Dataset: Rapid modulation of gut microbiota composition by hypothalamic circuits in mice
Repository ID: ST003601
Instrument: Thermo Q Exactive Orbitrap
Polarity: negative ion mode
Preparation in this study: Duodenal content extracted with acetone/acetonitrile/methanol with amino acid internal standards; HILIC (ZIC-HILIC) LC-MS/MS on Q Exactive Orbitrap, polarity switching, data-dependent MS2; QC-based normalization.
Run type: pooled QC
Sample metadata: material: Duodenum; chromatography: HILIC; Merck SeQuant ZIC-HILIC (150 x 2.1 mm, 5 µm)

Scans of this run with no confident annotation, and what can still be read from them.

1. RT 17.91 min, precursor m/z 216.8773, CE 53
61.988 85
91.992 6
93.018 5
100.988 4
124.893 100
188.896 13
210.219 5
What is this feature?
Likely inorganic or metal-containing ion.

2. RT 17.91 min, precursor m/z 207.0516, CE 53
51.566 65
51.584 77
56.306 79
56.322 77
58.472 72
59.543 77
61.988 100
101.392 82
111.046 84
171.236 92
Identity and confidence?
Tentative composition C7H11O7-. This scan alone may not settle the call. Some main peaks are unassigned, so the spectrum may be mixed.

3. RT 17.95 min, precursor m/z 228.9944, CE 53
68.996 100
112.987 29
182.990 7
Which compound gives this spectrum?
Tentative composition C4H3F6O4-.
Fragment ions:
  182.990 = C3HF6O2- (CH2O2 lost)
  68.996 = CF3- (C3H3F3O4 lost)

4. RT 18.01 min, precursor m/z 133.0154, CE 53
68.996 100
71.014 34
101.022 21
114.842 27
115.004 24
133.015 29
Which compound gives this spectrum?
Tentative composition C5HN4O-. This scan alone may not settle the call. The spectrum may be mixed.

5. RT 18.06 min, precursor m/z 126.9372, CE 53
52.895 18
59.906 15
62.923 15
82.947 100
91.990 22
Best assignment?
Likely inorganic or metal-containing ion.

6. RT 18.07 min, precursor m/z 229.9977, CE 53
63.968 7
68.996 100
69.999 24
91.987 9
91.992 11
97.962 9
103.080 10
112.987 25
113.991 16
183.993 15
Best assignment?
Tentative composition C4H3F6O4-. What was isolated is the M+1 isotope of that ion.

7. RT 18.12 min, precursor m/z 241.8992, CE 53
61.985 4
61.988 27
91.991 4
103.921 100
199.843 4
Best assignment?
Likely inorganic or metal-containing ion. This scan alone may not settle the call.

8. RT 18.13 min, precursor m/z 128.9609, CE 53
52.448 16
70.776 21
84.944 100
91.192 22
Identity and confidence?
Likely inorganic or metal-containing ion. This scan alone may not settle the call. The spectrum may be mixed.

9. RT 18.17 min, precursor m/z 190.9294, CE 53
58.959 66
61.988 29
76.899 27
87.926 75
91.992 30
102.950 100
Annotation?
Likely inorganic or metal-containing ion.

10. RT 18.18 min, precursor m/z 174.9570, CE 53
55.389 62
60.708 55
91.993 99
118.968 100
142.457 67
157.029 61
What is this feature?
Likely inorganic or metal-containing ion. This scan alone may not settle the call.

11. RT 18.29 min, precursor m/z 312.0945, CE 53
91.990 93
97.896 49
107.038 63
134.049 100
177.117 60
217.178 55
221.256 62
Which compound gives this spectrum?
Tentatively Adenosine, Nc1ncnc2c1ncn2C1OC(CO)C(O)C1O or a related isomer (C10H13N5O4, [M+HCOO]-). This scan alone may not settle the call.
Fragment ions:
  134.049 = C7H6N2O-•
  107.038 = C6H5NO-•
Structure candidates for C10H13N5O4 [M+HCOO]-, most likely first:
  Adenosine, Nc1ncnc2c1ncn2C1OC(CO)C(O)C1O, p=0.42
  4-(6-aminopurin-9-yl)-2-(hydroxymethyl)oxolane-3,4-diol, Nc1ncnc2c1ncn2C1(O)COC(CO)C1O, p=0.04
  2-(6-aminopurin-7-yl)-5-(hydroxymethyl)oxolane-3,4-diol, Nc1ncnc2ncn(C3OC(CO)C(O)C3O)c12, p=0.04
  2-(hydroxymethyl)-5-(2-imino-1H-purin-9-yl)oxolane-3,4-diol, N=c1nc2c(c[nH]1)ncn2C1OC(CO)C(O)C1O, p=0.03
  2-(6-aminopurin-9-yl)oxane-3,4,5-triol, Nc1ncnc2c1ncn2C1OCC(O)C(O)C1O, p=0.03
  not listed, p=0.44

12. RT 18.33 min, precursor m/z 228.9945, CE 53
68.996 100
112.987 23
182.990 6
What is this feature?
Tentative composition C4H3F6O4-.
Fragment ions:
  182.990 = C3HF6O2- (CH2O2 lost)
  68.996 = CF3- (C3H3F3O4 lost)

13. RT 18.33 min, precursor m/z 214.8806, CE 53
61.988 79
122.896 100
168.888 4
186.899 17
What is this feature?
Likely inorganic or metal-containing ion.

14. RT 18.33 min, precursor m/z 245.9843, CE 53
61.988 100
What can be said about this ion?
Ranked ion formulas (unconfirmed): C4H9NO7PS- (74% of fragment height). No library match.

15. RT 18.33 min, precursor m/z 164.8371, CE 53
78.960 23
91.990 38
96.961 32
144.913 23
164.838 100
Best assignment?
Likely inorganic or metal-containing ion.

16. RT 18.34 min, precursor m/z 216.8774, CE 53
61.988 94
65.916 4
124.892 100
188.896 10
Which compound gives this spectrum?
Likely inorganic or metal-containing ion.

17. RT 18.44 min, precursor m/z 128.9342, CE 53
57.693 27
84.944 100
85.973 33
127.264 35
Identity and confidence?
Likely inorganic or metal-containing ion. This scan alone may not settle the call. The spectrum may be mixed.

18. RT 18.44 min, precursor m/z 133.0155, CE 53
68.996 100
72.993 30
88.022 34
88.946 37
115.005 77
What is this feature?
Tentative composition C5HN4O-. This scan alone may not settle the call. The spectrum may be mixed.

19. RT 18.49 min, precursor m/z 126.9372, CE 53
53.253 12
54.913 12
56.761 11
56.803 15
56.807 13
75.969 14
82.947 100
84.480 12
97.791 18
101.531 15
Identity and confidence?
Likely inorganic or metal-containing ion. This scan alone may not settle the call.

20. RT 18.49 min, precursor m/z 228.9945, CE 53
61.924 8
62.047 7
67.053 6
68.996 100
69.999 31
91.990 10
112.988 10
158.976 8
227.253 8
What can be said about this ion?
Tentative composition C4H3F6O4-. This scan alone may not settle the call.
Fragment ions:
  68.996 = CF3- (C3H3F3O4 lost)

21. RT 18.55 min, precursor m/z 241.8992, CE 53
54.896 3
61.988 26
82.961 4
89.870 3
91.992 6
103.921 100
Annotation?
Likely inorganic or metal-containing ion. This scan alone may not settle the call.

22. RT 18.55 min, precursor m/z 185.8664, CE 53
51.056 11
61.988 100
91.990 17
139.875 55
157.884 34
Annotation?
Likely inorganic or metal-containing ion. This scan alone may not settle the call.
